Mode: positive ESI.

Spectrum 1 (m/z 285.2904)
95.0863=0.026
102.0926=0.030
109.1017=0.025
120.1016=0.030
161.0982=0.036
183.1752=0.120 = C12H23O+
214.2516=0.028
240.2326=1.000 = C15H30NO+ (loss of C2H7N)
241.2368=0.142
285.2894=0.093 = C17H37N2O+ precursor
Assignment: Likely N-[3-(Dimethylamino)propyl]dodecanamide, CCCCCCCCCCCC(=O)NCCCN(C)C or a close isomer (C17H36N2O, [M+H]+). Likely class: Fatty Acyls. (p = 0.89). Eluted at 6.2 min.
Ranked candidates for C17H36N2O [M+H]+: N-[3-(Dimethylamino)propyl]dodecanamide, CCCCCCCCCCCC(=O)NCCCN(C)C 0.89; something else 0.11

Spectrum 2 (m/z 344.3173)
255.2325=1.000 = C16H31O2+ (loss of C4H11NO)
256.2356=0.139
282.2802=0.450 = C18H36NO+ (loss of C2H6O2)
283.2823=0.128
326.3059=0.063 = C20H40NO2+ (loss of H2O)
344.3179=0.055 = C20H42NO3+ precursor
Assignment: Tentative composition C20H42NO3+. (p = 0.74). Eluted at 7.6 min.

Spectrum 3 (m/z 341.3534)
296.2957=1.000 = C19H38NO+ (loss of C2H7N)
297.2986=0.186
298.2981=0.030
341.3522=0.110 = C21H45N2O+ precursor
Assignment: Likely N-[3-(dimethylamino)propyl]hexadecanamide, CCCCCCCCCCCCCCCC(=O)NCCCN(C)C or a close isomer (C21H44N2O, [M+H]+). Likely class: Fatty Acyls. (p = 0.74). Eluted at 7.8 min.
Ranked candidates for C21H44N2O [M+H]+: N-[3-(dimethylamino)propyl]hexadecanamide, CCCCCCCCCCCCCCCC(=O)NCCCN(C)C 0.74; something else 0.26

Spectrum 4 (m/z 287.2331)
127.1119=0.125 = C8H15O+ (piece *C(=O)CCCCCCC)
128.1210=0.029
167.0365=0.026
184.1699=1.000 = C11H22NO+ (piece *CCCNC(=O)CCCCCCC)
185.1730=0.202
Assignment: Likely carboxymethyl-dimethyl-[3-(octanoylamino)propyl]azanium, CCCCCCCC(=O)NCCC[N+](C)(C)CC(=O)[O-] (C15H30N2O3, [M+H]+). (p = 0.82). Eluted at 4.3 min.
Ranked candidates for C15H30N2O3 [M+H]+: carboxymethyl-dimethyl-[3-(octanoylamino)propyl]azanium, CCCCCCCC(=O)NCCC[N+](C)(C)CC(=O)[O-] 0.82; something else 0.18

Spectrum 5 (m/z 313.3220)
211.2048=0.035
268.2639=1.000 = C17H34NO+ (loss of C2H7N)
269.2655=0.140
313.3203=0.110 = C19H41N2O+ precursor
Assignment: Likely N-[3-(dimethylamino)propyl]tetradecanamide, CCCCCCCCCCCCCC(=O)NCCCN(C)C or a close isomer (C19H40N2O, [M+H]+). (p = 0.81). Eluted at 7.1 min.
Ranked candidates for C19H40N2O [M+H]+: N-[3-(dimethylamino)propyl]tetradecanamide, CCCCCCCCCCCCCC(=O)NCCCN(C)C 0.81; something else 0.19

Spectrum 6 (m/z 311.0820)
92.0500=0.068 = C6H6N+ (piece *c1ccc(N)cc1)
108.0446=0.388 = C6H6NO+
109.0479=0.031
124.0492=0.032
127.0493=0.069 = C5H7N2O2+
141.0533=0.091
154.0612=0.178 = C6H8N3O2+ (piece *Nc1cc(OC)nc(OC)n1)
155.0686=0.082
156.0120=0.402 = C6H6NO2S+ (piece *S(=O)(=O)c1ccc(N)cc1)
156.0775=1.000 = C6H10N3O2+ (piece *Nc1cc(OC)nc(OC)n1)
157.0158=0.048
157.0485=0.025
157.0815=0.070
158.0075=0.031
173.0594=0.136
201.0695=0.032
218.0241=0.145 = C6H8N3O4S+ (piece *S(=O)(=O)Nc1cc(OC)nc(OC)n1)
229.0689=0.034
230.0797=0.067
245.1038=0.121 = C12H13N4O2+ (loss of H2O2S)
246.1114=0.043
311.0811=0.152 = C12H15N4O4S+ precursor
Assignment: Likely Sulfadimethoxine, COc1cc(NS(=O)(=O)c2ccc(N)cc2)nc(OC)n1 (C12H14N4O4S, [M+H]+). Likely class: Benzene and substituted derivatives. (p = 0.79). Eluted at 4.6 min.
Ranked candidates for C12H14N4O4S [M+H]+: Sulfadimethoxine, COc1cc(NS(=O)(=O)c2ccc(N)cc2)nc(OC)n1 0.79; sulphamoprine, COc1cc(OC)nc(NS(=O)(=O)c2ccc(N)cc2)n1 0.09; Sulfadoxine, COc1ncnc(NS(=O)(=O)c2ccc(N)cc2)c1OC 0.05; something else 0.07

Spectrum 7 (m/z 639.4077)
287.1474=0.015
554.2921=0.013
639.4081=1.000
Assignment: Likely Nonoxynol-9, CCCCCCCCCc1ccc(OCCOCCOCCOCCOCCOCCOCCOCCOCCO)cc1 or a close isomer (C33H60O10, [M+Na]+). (p = 0.75). Eluted at 8.3 min.
Ranked candidates for C33H60O10 [M+Na]+: Nonoxynol-9, CCCCCCCCCc1ccc(OCCOCCOCCOCCOCCOCCOCCOCCOCCO)cc1 0.29; something else 0.71

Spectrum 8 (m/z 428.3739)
309.2793=1.000 = C20H37O2+
310.2836=0.229
311.2866=0.037
428.3733=0.116 = C25H50NO4+ precursor
Assignment: [M]+ of C25H50NO4; a weak lead is CCCCCCCCC=CCCCCCCCC(=O)OCC[N+](C)(CCO)CCO or something close to it. (p = 0.59). Eluted at 8.3 min.
Ranked candidates for C25H50NO4 [M]+: CCCCCCCCC=CCCCCCCCC(=O)OCC[N+](C)(CCO)CCO 0.59; something else 0.41

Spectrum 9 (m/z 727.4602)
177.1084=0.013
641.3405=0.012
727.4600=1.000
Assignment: Tentative composition C37H68NaO12+. Another ion of the same compound would help confirm this. Eluted at 8.3 min.

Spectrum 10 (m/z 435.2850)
97.1015=0.052 = C7H13+
121.0406=0.153 = C6H5N2O+
139.0513=1.000 = C6H7N2O2+
140.0524=0.180
417.2753=0.144 = C24H37N2O4+ (loss of H2O)
435.2841=0.528 = C24H39N2O5+ precursor
Assignment: Likely formula C24H38N2O5 ([M+H]+, ion C24H39N2O5+). (p = 0.83). Eluted at 6.3 min.
Ranked candidates for C24H38N2O5 [M+H]+: O=C(O)CCCCCCCCCCCCCCCCC(=O)Nc1ncccc1C(=O)O (in silico) 0.11; something else 0.89

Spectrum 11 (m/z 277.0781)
164.0595=0.049
165.0708=1.000 = C13H9+
166.0710=0.127
199.0322=0.209 = C13H8Cl+ (loss of C6H6)
200.0380=0.047
201.0302=0.055
226.0801=0.058
239.0868=0.088
240.0935=0.056
241.1010=0.499 = C19H13+ (loss of HCl)
242.1092=0.276
277.0795=0.080 = C19H14Cl+ precursor
Assignment: Likely (2-Chlorophenyl)diphenylmethanol, OC(c1ccccc1)(c1ccccc1)c1ccccc1Cl (C19H15ClO, [M+H-H2O]+). Likely class: Triphenyl compounds. (p = 0.76). Eluted at 5.7 min.
Ranked candidates for C19H15ClO [M+H-H2O]+: (2-Chlorophenyl)diphenylmethanol, OC(c1ccccc1)(c1ccccc1)c1ccccc1Cl 0.76; something else 0.24

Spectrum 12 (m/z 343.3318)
255.2317=0.375 = C16H31O2+ (loss of C4H12N2)
256.2350=0.081
282.2790=1.000 = C18H36NO+ (loss of C2H7NO)
283.2826=0.159
284.2829=0.026
326.3043=0.066 = C20H40NO2+ (loss of NH3)
327.3079=0.027
Assignment: Likely formula C20H42N2O2 ([M+H]+, ion C20H43N2O2+). (p = 0.98). Eluted at 7.5 min.
Ranked candidates for C20H42N2O2 [M+H]+: N-[2-(2-hydroxyethylamino)ethyl]hexadecanamide, CCCCCCCCCCCCCCCC(=O)NCCNCCO 0.30; CCCCCCCCCCCCCCCC(=O)N(CCN)CCO (in silico) 0.09; something else 0.61

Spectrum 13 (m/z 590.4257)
121.0648=0.219 = C8H9O+
133.0861=0.533
134.0889=0.118
135.0798=0.077 = C9H11O+
147.0803=0.261 = C10H11O+
165.0908=0.401 = C10H13O2+
166.0941=0.095
177.1122=0.536
191.1073=0.073 = C12H15O2+
193.1209=0.075 = C12H17O2+
209.1172=0.149 = C12H17O3+
210.1207=0.079
221.1441=0.073
235.1316=0.065 = C14H19O3+
247.2052=1.000 = C17H27O+
248.2073=0.196
253.1434=0.062 = C14H21O4+
265.1654=0.075 = C12H25O6+
273.2236=0.096 = C19H29O+
291.2321=0.910 = C19H31O2+
292.2326=0.183
335.2584=0.128
447.2606=0.234 = C22H39O9+
448.2599=0.070
573.3970=0.350 = C31H57O9+ (loss of NH3)
574.4005=0.163
587.4034=0.078
590.4218=0.173 = C31H60NO9+ precursor
Assignment: [M+NH4]+ of C31H56O9; a weak lead is CCCCCCCCCc1ccc(OCCOCCOCCOCCOCCOCCOCCOCCO)cc1 or something close to it. Likely class: Benzene and substituted derivatives. (p = 0.52). Eluted at 8.3 min.
Ranked candidates for C31H56O9 [M+NH4]+: CCCCCCC(C)(C)c1ccc(OCCOCCOCCOCCOCCOCCOCCOCCO)cc1 0.19; CCCCCCCCCc1ccc(OCCOCCOCCOCCOCCOCCOCCOCCO)cc1 0.19; something else 0.62

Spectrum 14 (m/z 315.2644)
137.1342=0.046 = C10H17+
155.1429=0.103 = C10H19O+
156.1483=0.049
212.2014=1.000 = C13H26NO+
213.2037=0.135
Assignment: Tentatively 2-[3-(decanoylamino)propyl-dimethylazaniumyl]acetate, CCCCCCCCCC(=O)NCCC[N+](C)(C)CC(=O)[O-] (C17H34N2O3, [M+H]+). (p = 0.54). Eluted at 5.3 min.
Ranked candidates for C17H34N2O3 [M+H]+: 2-[3-(decanoylamino)propyl-dimethylazaniumyl]acetate, CCCCCCCCCC(=O)NCCC[N+](C)(C)CC(=O)[O-] 0.54; something else 0.46

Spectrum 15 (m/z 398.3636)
309.2792=1.000 = C20H37O2+ (loss of C4H11NO)
310.2827=0.220
311.2849=0.022
398.3616=0.105 = C24H48NO3+ precursor
Assignment: [M]+ of C24H48NO3; a weak lead is CCCCCCCCC=CCCCCCCCC(=O)OCC[N+](C)(C)CCO or something close to it. Likely class: Fatty Acyls. (p = 0.58). Eluted at 8.4 min.
Ranked candidates for C24H48NO3 [M]+: CCCCCCCCC=CCCCCCCCC(=O)OCC[N+](C)(C)CCO 0.58; something else 0.42

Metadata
Species named by the depositors: Homo sapiens
Instrument: maXis
Material: child mattress dust
Health: no asthma
Study: Mattress Dust
Tags: asthma
Accession: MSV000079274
